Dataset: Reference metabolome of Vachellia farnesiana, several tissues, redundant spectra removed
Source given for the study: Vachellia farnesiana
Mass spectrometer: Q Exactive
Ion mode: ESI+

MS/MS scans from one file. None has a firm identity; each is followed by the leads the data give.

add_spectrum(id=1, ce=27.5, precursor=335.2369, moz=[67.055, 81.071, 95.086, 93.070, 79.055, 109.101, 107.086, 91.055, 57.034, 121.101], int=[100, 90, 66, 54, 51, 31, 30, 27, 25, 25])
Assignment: By mass alone: 121.101 C9H13+, 109.101 C8H13+, 107.086 C8H11+, 95.086 C7H11+, 93.070 C7H9+, 91.055 C7H7+.

add_spectrum(id=2, ce=27.5, precursor=335.2191, moz=[67.055, 335.219, 81.071, 95.086, 93.070, 79.055, 109.101, 91.055, 107.086, 57.034], int=[100, 87, 79, 66, 63, 57, 30, 29, 29, 28], ion=["C5H7+", "C18H32NaO4+ precursor", "C6H9+", "C7H11+", "C7H9+", "C6H7+", "C8H13+", "C7H7+", "C8H11+", "C3H5O+"])
Assignment: Ion C18H32NaO4+, likely [M+Na]+ of C18H32O4; structure open.

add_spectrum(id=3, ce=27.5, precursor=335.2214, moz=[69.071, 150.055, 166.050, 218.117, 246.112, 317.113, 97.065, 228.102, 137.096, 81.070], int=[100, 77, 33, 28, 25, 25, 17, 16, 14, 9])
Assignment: Ion C20H31O4+, likely [M+H]+ of C20H30O4; structure open. Some main peaks are unassigned, so the spectrum may be mixed.

add_spectrum(id=4, ce=27.5, precursor=335.1962, moz=[120.081, 180.102, 86.097, 128.107, 95.086, 67.055, 81.071, 121.065, 93.070, 97.065], int=[100, 45, 33, 12, 5, 4, 4, 4, 4, 3], ion=["C8H10N+", "C10H14NO2+ (loss of C8H13NO2)", "C5H12N+", "C7H14NO+", "C7H11+", "C5H7+", "", "", "", ""])
Assignment: Tentatively COC(=O)C(Cc1ccccc1)NC(=O)C(CC(C)C)NC(C)=O or a related isomer (C18H26N2O4, [M+H]+). Likely class: Carboxylic acids and derivatives.
Chance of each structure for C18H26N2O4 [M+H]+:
- 0.61 COC(=O)C(Cc1ccccc1)NC(=O)C(CC(C)C)NC(C)=O
- 0.39 none of these

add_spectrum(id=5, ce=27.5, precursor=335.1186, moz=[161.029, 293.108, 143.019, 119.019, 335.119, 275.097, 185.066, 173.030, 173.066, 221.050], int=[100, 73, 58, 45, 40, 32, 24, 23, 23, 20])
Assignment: Mass differences fit C2H2O to 293.108, C2H4O2 to 275.097, C6H10O5 to 173.066.

add_spectrum(id=6, ce=27.5, precursor=333.2034, moz=[333.203, 70.085, 93.071, 137.060, 70.081, 105.070, 133.101, 67.055, 107.086, 91.055], int=[100, 2, 1, 1, 1, 1, 1, 1, 1, 1], ion=["C18H30NaO4+ precursor", "", "C7H9+", "C8H9O2+ (loss of C10H21NaO2)", "", "C8H9+", "C10H13+", "C5H7+", "C8H11+", "C7H7+"])
Assignment: Tentative composition C18H30NaO4+. This spectrum alone may not be enough to confirm it.

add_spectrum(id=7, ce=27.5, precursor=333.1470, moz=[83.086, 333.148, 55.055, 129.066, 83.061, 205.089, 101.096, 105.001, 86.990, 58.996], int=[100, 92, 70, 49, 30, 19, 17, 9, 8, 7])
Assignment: By mass alone: 129.066 C5H9N2O2+, 101.096 C6H13O+, 83.086 C6H11+.

add_spectrum(id=8, ce=27.5, precursor=333.1174, moz=[85.029, 81.034, 69.034, 83.050, 187.060, 127.039, 109.029, 111.044, 95.050, 97.029], int=[100, 75, 72, 68, 64, 49, 39, 36, 35, 29], ion=["C4H5O2+", "C5H5O+", "C4H5O+", "C5H7O+", "C8H11O5+ (loss of C6H10O4)", "C6H7O3+", "C6H5O2+", "C6H7O2+", "C6H7O+", "C5H5O2+"])
Assignment: Tentative composition C14H21O9+.

add_spectrum(id=9, ce=27.5, precursor=332.2177, moz=[173.128, 86.097, 201.123, 60.045, 70.066, 128.107, 314.196, 87.056, 69.071, 55.055], int=[100, 86, 24, 21, 12, 11, 10, 10, 9, 5], ion=["C8H17N2O2+ (loss of C7H13NO3)", "C5H12N+", "C9H17N2O3+ (loss of C6H13NO2)", "C2H6NO+", "C4H8N+", "C7H14NO+", "", "C3H7N2O+", "C5H9+", "C4H7+"])
Assignment: Tentatively Ser-Ile-Leu, CCC(C)C(NC(=O)C(N)CO)C(=O)NC(CC(C)C)C(=O)O or a related isomer (C15H29N3O5, [M+H]+).
Chance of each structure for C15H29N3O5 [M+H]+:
- 0.16 Ser-Ile-Ile, CCC(C)C(NC(=O)C(NC(=O)C(N)CO)C(C)CC)C(=O)O
- 0.10 Ser-Ile-Leu, CCC(C)C(NC(=O)C(N)CO)C(=O)NC(CC(C)C)C(=O)O
- 0.04 Ser-Leu-Leu, CC(C)CC(NC(=O)C(CC(C)C)NC(=O)C(N)CO)C(=O)O
- 0.04 Ser-Leu-Ile, CCC(C)C(NC(=O)C(CC(C)C)NC(=O)C(N)CO)C(=O)O
- 0.66 none of these

add_spectrum(id=10, ce=27.5, precursor=332.1339, moz=[108.081, 152.071, 332.134, 314.123, 124.076, 136.076, 85.029, 134.060, 170.081, 86.097], int=[100, 70, 59, 43, 17, 15, 14, 11, 10, 9], ion=["C7H10N+", "C8H10NO2+ (loss of C6H12O6)", "C14H22NO8+ precursor", "C14H20NO7+ (loss of H2O)", "C7H10NO+", "C8H10NO+ (loss of C6H12O7)", "C4H5O2+", "C8H8NO+ (loss of C6H14O7)", "C8H12NO3+ (loss of C6H10O5)", "C5H12N+"])
Assignment: Tentatively Pyridoxine + O-Hex, Cc1ncc(COC2OC(CO)C(O)C(O)C2O)c(CO)c1O or a related isomer (C14H21NO8, [M+H]+). Likely class: Pyridines and derivatives.
Chance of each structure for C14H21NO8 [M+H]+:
- 0.24 Pyridoxine + O-Hex, Cc1ncc(COC2OC(CO)C(O)C(O)C2O)c(CO)c1O
- 0.06 Cc1ncc(COCC2OC(O)C(O)C(O)C2O)c(CO)c1O
- 0.04 Cc1ncc(COC2(CO)OC(CO)C(O)C2O)c(CO)c1O
- 0.66 none of these

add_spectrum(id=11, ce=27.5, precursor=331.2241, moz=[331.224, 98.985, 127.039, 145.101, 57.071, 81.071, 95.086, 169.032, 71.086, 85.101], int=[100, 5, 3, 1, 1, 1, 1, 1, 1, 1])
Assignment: By mass alone: 127.039 C6H7O3+, 95.086 C7H11+, 85.101 C6H13+.

add_spectrum(id=12, ce=27.5, precursor=331.2337, moz=[84.081, 129.102, 86.097, 331.236, 147.076, 98.985, 108.081, 70.066, 130.050, 72.081], int=[100, 72, 27, 20, 16, 14, 13, 12, 12, 11], ion=["C5H10N+", "C6H13N2O+", "C5H12N+", "C15H31N4O4+ precursor", "C5H11N2O3+ (loss of C10H20N2O)", "", "C7H10N+", "C4H8N+", "C5H8NO3+", "C4H10N+"])
Assignment: Tentatively Lys-Ala-Leu, CC(C)CC(NC(=O)C(C)NC(=O)C(N)CCCCN)C(=O)O or a related isomer (C15H30N4O4, [M+H]+). Likely class: Polypeptides.
Chance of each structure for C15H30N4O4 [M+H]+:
- 0.30 Lys-Ala-Ile, CCC(C)C(NC(=O)C(C)NC(=O)C(N)CCCCN)C(=O)O
- 0.12 Lys-Ala-Leu, CC(C)CC(NC(=O)C(C)NC(=O)C(N)CCCCN)C(=O)O
- 0.05 Lys-Ile-Ala, CCC(C)C(NC(=O)C(N)CCCCN)C(=O)NC(C)C(=O)O
- 0.53 none of these

add_spectrum(id=13, ce=27.5, precursor=331.1878, moz=[331.188, 98.985, 127.039, 105.070, 145.101, 67.055, 81.071, 97.065, 69.071, 91.055], int=[100, 19, 5, 3, 3, 2, 2, 2, 2, 2], ion=["C18H28NaO4+ precursor", "", "C6H7O3+", "C8H9+", "C11H13+ (loss of C7H15NaO4)", "C5H7+", "C6H9+", "C6H9O+", "C5H9+", "C7H7+"])
Assignment: Tentative composition C18H28NaO4+.

add_spectrum(id=14, ce=27.5, precursor=330.2637, moz=[98.985, 189.112, 97.102, 125.096, 55.055, 83.086, 69.071, 277.216, 107.086, 67.055], int=[100, 67, 48, 38, 33, 31, 28, 27, 18, 17], ion=["", "C9H17O4+ (loss of C9H19N)", "C7H13+", "C8H13O+", "C4H7+", "C6H11+", "C5H9+", "C18H29O2+ (loss of 2 H2O + NH3)", "C8H11+", "C5H7+"])
Assignment: Ion C18H36NO4+, likely [M+NH4]+ of C18H32O4; structure open.

add_spectrum(id=15, ce=27.5, precursor=330.1182, moz=[124.039, 106.029, 250.071, 70.066, 268.082, 81.034, 98.985, 109.029, 85.029, 78.034], int=[100, 65, 30, 25, 22, 17, 12, 12, 11, 11], ion=["C6H6NO2+", "C6H4NO+", "C12H12NO5+ (loss of C2H8O3)", "C4H8N+", "C12H14NO6+ (loss of C2H6O2)", "C5H5O+", "", "C6H5O2+", "C4H5O2+", "C5H4N+"])
Assignment: Ion C14H20NO8+, likely [M+H]+ of C14H19NO8; structure open. Likely class: Pyridines and derivatives.
Chance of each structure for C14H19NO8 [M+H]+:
- 0.19 O=C(OCC1OC(OCCO)C(O)C(O)C1O)c1cccnc1 (in silico)
- 0.81 none of these

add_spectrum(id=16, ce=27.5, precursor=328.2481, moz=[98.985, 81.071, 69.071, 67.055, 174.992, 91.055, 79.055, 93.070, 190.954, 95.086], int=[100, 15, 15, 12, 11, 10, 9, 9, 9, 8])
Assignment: Ion C18H34NO4+, likely [M+NH4]+ of C18H30O4; structure open. Some main peaks are unassigned, so the spectrum may be mixed.

add_spectrum(id=17, ce=27.5, precursor=327.2893, moz=[98.985, 81.071, 109.102, 137.096, 95.086, 67.055, 137.060, 69.071, 93.070, 81.034], int=[100, 49, 37, 27, 27, 25, 25, 23, 21, 18], ion=["", "C6H9+", "C8H13+", "C9H13O+ (loss of C11H26O2)", "C7H11+", "C5H7+", "", "C5H9+", "C7H9+", "C5H5O+"])
Assignment: Ion C20H39O3+, likely [M+H]+ of C20H38O3; structure open.

add_spectrum(id=18, ce=27.5, precursor=327.2161, moz=[98.985, 189.112, 97.102, 291.195, 55.055, 81.070, 97.065, 125.096, 69.071, 67.055], int=[100, 31, 22, 21, 20, 17, 17, 16, 15, 14], ion=["", "C9H17O4+ (loss of C9H14O)", "C7H13+", "C18H27O3+ (loss of 2 H2O)", "C4H7+", "C6H9+", "C6H9O+", "C8H13O+", "C5H9+", "C5H7+"])
Assignment: Ion C18H31O5+, likely [M+H]+ of C18H30O5; structure open.

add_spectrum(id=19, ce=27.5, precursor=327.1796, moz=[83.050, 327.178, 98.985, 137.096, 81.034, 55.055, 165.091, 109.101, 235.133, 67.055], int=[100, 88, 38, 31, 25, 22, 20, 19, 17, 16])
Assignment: By mass alone: 137.096 C9H13O+, 109.101 C8H13+.

add_spectrum(id=20, ce=27.5, precursor=327.1701, moz=[120.081, 180.102, 98.985, 103.055, 137.096, 81.071, 109.101, 93.070], int=[100, 24, 15, 6, 4, 4, 4, 3], ion=["C8H10N+", "C10H14NO2+ (loss of C9H9NO)", "", "C8H7+", "", "", "", ""])
Assignment: [M+H]+ of C19H22N2O3; probably COC(=O)C(Cc1ccccc1)NC(=O)C(N)Cc1ccccc1 or a near isomer. Likely class: Carboxylic acids and derivatives.
Chance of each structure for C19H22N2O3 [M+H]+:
- 0.75 COC(=O)C(Cc1ccccc1)NC(=O)C(N)Cc1ccccc1
- 0.25 none of these

add_spectrum(id=21, ce=27.5, precursor=325.1392, moz=[191.081, 307.129, 325.139, 81.034, 69.034, 173.071, 147.092, 145.076, 99.044, 118.065], int=[100, 28, 20, 17, 16, 12, 10, 8, 6, 6], ion=["C10H11N2O2+ from *n1c(=O)c(=O)[nH]c2cc(C)c(C)cc21", "C15H19N2O5+ (loss of H2O)", "C15H21N2O6+ precursor", "C5H5O+", "C4H5O+", "C10H9N2O+ (loss of C5H12O5)", "C9H11N2+ (loss of C6H10O6)", "C9H9N2+ (loss of C6H12O6)", "C5H7O2+", "C8H8N+"])
Assignment: Likely Quinoxalinedione + 2Methyl +, Cc1cc2[nH]c(=O)c(=O)n(CC(O)C(O)C(O)CO)c2cc1C (C15H20N2O6, [M+H]+).
Chance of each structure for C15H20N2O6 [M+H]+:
- 0.83 Quinoxalinedione + 2Methyl +, Cc1cc2[nH]c(=O)c(=O)n(CC(O)C(O)C(O)CO)c2cc1C
- 0.17 none of these

add_spectrum(id=22, ce=27.5, precursor=325.1250, moz=[193.083, 136.062, 148.062, 176.057, 121.051, 126.054, 325.125, 165.088, 125.070, 153.064], int=[100, 31, 29, 19, 17, 17, 16, 14, 13, 13], ion=["C7H9N6O+ (loss of C5H8O4)", "C5H6N5+ (loss of C7H11NO5)", "C6H6N5+ (loss of C6H11NO5)", "C7H6N5O+ (loss of C5H11NO4)", "C5H5N4+", "C4H6N4O+•", "C12H17N6O5+ precursor", "", "", "C5H7N5O+•"])
Assignment: Ion C12H17N6O5+, likely [M+H]+ of C12H16N6O5; structure open.

add_spectrum(id=23, ce=27.5, precursor=324.1553, moz=[120.081, 74.061, 166.086, 131.081, 162.055, 159.077, 113.071, 86.061, 207.113, 96.045], int=[100, 36, 34, 20, 19, 19, 18, 15, 13, 10], ion=["C8H10N+", "C3H8NO+", "C9H12NO2+ (loss of C6H10N2O3)", "C5H11N2O2+ (loss of C10H11NO3)", "C9H8NO2+ (loss of C6H14N2O3)", "C6H11N2O3+ (loss of C9H11NO2)", "C5H9N2O+", "C4H8NO+", "C11H15N2O2+ (loss of C4H7NO3)", "C5H6NO+"])
Assignment: [M+H]+ of C15H21N3O5; probably Ala-Ser-Phe, CC(N)C(=O)NC(CO)C(=O)NC(Cc1ccccc1)C(=O)O or a near isomer.
Chance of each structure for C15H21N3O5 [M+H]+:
- 0.74 Ala-Ser-Phe, CC(N)C(=O)NC(CO)C(=O)NC(Cc1ccccc1)C(=O)O
- 0.26 none of these

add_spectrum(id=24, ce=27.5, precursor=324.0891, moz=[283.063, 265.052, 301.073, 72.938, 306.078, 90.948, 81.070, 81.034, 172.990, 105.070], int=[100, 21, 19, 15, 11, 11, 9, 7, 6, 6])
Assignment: Probably not a sample metabolite as such: iron adduct ion, FeC14H22NO4+.

add_spectrum(id=25, ce=27.5, precursor=323.2214, moz=[291.195, 81.070, 133.101, 67.055, 93.070, 151.112, 91.055, 79.055, 105.070, 273.185], int=[100, 77, 74, 67, 64, 57, 55, 54, 49, 43], ion=["C18H27O3+ (loss of CH4O)", "C6H9+", "C10H13+ (loss of C9H18O4)", "C5H7+", "C7H9+", "C10H15O+ (loss of C9H16O3)", "C7H7+", "C6H7+", "C8H9+", "C18H25O2+ (loss of CH6O2)"])
Assignment: Tentatively the lipid FA 18:4;O2 methyl ester (C19H30O4, [M+H]+).

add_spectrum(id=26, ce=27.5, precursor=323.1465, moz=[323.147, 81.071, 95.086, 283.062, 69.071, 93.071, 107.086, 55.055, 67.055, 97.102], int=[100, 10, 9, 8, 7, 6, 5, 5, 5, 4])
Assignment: By mass alone: 107.086 C8H11+, 97.102 C7H13+, 95.086 C7H11+.

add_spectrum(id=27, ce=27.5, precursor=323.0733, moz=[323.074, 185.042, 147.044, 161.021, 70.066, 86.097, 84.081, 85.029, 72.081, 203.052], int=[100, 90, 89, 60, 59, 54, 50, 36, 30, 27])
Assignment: Mass differences fit C6H10O5 to 161.021. By mass alone: 86.097 C5H12N+, 85.029 C4H5O2+, 84.081 C5H10N+.

add_spectrum(id=28, ce=27.5, precursor=322.2738, moz=[62.061, 81.071, 67.055, 95.086, 93.070, 322.274, 79.055, 107.086, 109.102, 91.055], int=[100, 19, 16, 14, 14, 13, 11, 8, 7, 6], ion=["C2H8NO+", "C6H9+", "C5H7+", "C7H11+", "C7H9+", "C20H36NO2+ precursor", "C6H7+", "C8H11+", "C8H13+", "C7H7+"])
Assignment: Tentatively the lipid NAE 18:3 (C20H35NO2, [M+H]+).

add_spectrum(id=29, ce=27.5, precursor=322.1761, moz=[72.081, 120.081, 166.086, 223.108, 55.055, 157.097, 70.066, 129.102, 86.097, 177.103], int=[100, 48, 31, 22, 12, 11, 7, 7, 6, 6], ion=["C4H10N+", "C8H10N+", "C9H12NO2+ (loss of C7H12N2O2)", "C11H15N2O3+ (loss of C5H9NO)", "C4H7+", "C7H13N2O2+ (loss of C9H11NO2)", "C4H8N+", "C6H13N2O+ (loss of C10H11NO3)", "C5H12N+", "C10H13N2O+ (loss of C6H11NO3)"])
Assignment: Tentatively Val-Gly-Phe, CC(C)C(N)C(=O)NCC(=O)NC(Cc1ccccc1)C(=O)O or a related isomer (C16H23N3O4, [M+H]+). Likely class: Polypeptides.
Chance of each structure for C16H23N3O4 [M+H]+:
- 0.64 Val-Gly-Phe, CC(C)C(N)C(=O)NCC(=O)NC(Cc1ccccc1)C(=O)O
- 0.36 none of these

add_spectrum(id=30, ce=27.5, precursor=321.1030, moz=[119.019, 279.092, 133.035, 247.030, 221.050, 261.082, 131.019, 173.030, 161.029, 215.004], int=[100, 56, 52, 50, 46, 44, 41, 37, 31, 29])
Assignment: Mass differences fit C2H2O to 279.092, C2H4O2 to 261.082.

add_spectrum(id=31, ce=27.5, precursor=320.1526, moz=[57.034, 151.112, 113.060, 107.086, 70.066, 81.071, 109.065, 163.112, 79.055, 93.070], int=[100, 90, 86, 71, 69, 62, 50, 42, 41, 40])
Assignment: By mass alone: 163.112 C11H15O+, 151.112 C10H15O+, 113.060 C6H9O2+, 109.065 C7H9O+, 107.086 C8H11+, 93.070 C7H9+.

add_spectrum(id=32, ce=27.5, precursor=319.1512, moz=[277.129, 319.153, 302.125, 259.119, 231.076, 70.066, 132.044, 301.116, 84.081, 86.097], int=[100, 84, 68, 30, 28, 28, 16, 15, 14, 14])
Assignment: Mass differences fit NH3 to 302.125. By mass alone: 86.097 C5H12N+, 84.081 C5H10N+. Formula candidates: C14H27N2O2S2+ (72% of fragment height).

add_spectrum(id=33, ce=27.5, precursor=318.2019, moz=[159.113, 72.081, 86.097, 173.129, 187.108, 60.045, 114.092, 87.056, 201.123, 55.055], int=[100, 79, 41, 32, 31, 26, 19, 17, 9, 9], ion=["C7H15N2O2+ (loss of C7H13NO3)", "C4H10N+", "C5H12N+", "C8H17N2O2+ (loss of C6H11NO3)", "C8H15N2O3+ (loss of C6H13NO2)", "C2H6NO+", "C6H12NO+", "C3H7N2O+", "C9H17N2O3+ (loss of C5H11NO2)", "C4H7+"])
Assignment: Tentatively Ser-Val-Leu, CC(C)CC(NC(=O)C(NC(=O)C(N)CO)C(C)C)C(=O)O or a related isomer (C14H27N3O5, [M+H]+).
Chance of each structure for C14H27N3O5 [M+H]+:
- 0.20 Ser-Val-Ile, CCC(C)C(NC(=O)C(NC(=O)C(N)CO)C(C)C)C(=O)O
- 0.15 Ser-Val-Leu, CC(C)CC(NC(=O)C(NC(=O)C(N)CO)C(C)C)C(=O)O
- 0.07 Ser-Leu-Val, CC(C)CC(NC(=O)C(N)CO)C(=O)NC(C(=O)O)C(C)C
- 0.58 none of these

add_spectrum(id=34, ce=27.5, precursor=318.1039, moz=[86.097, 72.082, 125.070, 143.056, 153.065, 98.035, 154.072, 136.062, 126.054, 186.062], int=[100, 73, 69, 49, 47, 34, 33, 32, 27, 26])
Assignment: Mass differences fit C5H8O4 to 186.062. By mass alone: 136.062 C5H6N5+, 98.035 C3H4N3O+.
